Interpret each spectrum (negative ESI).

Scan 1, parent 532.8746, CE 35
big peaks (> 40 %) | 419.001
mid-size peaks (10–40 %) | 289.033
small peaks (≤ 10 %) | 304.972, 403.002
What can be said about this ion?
Likely inorganic or metal-containing ion. A better scan would help confirm this. Elutes at 597 s.

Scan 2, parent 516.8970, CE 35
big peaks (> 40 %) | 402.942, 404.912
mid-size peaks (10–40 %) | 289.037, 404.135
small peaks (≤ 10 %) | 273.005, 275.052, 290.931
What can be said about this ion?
Likely inorganic or metal-containing ion. A better scan would help confirm this. Elutes at 597 s.

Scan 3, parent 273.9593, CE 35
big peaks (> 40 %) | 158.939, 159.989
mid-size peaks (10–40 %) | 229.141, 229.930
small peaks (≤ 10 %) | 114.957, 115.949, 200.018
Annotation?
Likely inorganic or metal-containing ion. Elutes at 597 s.

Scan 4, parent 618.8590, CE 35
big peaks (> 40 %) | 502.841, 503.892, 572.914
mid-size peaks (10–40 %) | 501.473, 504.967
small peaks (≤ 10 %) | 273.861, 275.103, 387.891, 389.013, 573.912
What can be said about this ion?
Likely inorganic or metal-containing ion. Elutes at 598 s.

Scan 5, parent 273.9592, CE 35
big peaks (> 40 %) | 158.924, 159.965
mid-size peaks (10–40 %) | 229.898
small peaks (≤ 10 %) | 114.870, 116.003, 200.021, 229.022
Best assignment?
Likely inorganic or metal-containing ion. Elutes at 599 s.

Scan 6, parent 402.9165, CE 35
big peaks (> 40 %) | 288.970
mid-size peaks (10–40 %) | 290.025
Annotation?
Likely inorganic or metal-containing ion. A better scan would help confirm this. Elutes at 600 s.

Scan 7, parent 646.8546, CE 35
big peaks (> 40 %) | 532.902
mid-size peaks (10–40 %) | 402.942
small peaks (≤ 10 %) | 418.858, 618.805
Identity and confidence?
Likely inorganic or metal-containing ion. Elutes at 600 s.

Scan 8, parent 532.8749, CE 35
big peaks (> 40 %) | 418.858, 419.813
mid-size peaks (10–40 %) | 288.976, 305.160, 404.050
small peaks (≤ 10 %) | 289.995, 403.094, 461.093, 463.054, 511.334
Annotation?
Likely inorganic or metal-containing ion. A better scan would help confirm this. Elutes at 601 s.

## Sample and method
Listed for the study as a whole: Petroselinum crispum, blank sample
Instrument: LTQ-FT (Thermo Fisher Scientific)
Run details: cultivar: Paramount; organism: Petroselinum crispum; tissue: shoot; treatment: cultivation shelf grown
Data set: LC-MS analysis of parsley
Repository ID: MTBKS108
